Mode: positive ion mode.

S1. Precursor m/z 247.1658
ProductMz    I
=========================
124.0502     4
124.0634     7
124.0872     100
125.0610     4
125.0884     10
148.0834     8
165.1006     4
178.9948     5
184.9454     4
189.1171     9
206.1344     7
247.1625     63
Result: The ion at 124.0872 would be the monomer if this is a proton-bound dimer. Ranked ion formulas (unconfirmed): C16H23O2+ (score 0.12, explains 31%). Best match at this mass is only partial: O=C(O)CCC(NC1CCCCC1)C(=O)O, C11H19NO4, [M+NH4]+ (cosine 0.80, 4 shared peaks). Observed at 599 s.

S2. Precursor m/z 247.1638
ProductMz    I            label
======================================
124.0869     100          C6H10N3+
165.1103     10
180.1097     7
206.1329     9
Result: Tentative composition C12H19N6+. This scan alone may not settle the call. Confidence 0.87. Observed at 594 s.

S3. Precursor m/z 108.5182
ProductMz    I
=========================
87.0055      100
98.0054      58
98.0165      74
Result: Likely inorganic or metal-containing ion. This scan alone may not settle the call. Confidence 0.77. Observed at 597 s.

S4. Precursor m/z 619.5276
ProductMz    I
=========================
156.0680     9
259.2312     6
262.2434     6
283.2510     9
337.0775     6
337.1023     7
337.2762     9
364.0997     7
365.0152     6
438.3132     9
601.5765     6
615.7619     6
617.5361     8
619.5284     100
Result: Tentative composition C39H71O5+. This scan alone may not settle the call. Observed at 587 s.

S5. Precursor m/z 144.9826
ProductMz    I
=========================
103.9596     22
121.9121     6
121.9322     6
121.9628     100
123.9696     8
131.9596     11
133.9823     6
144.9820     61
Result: Tentative composition C5H2N2NaS+. This scan alone may not settle the call. Some main peaks are unassigned, so the spectrum may be mixed. Observed at 583 s.

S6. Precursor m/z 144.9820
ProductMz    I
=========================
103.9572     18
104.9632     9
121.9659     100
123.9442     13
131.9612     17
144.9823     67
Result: Reads as iron adduct ion (FeC3H7NO2+). Confidence 0.95. Observed at 580 s.

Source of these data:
Acquired on: maXis
Method: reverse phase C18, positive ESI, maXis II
Run type: blank
Project: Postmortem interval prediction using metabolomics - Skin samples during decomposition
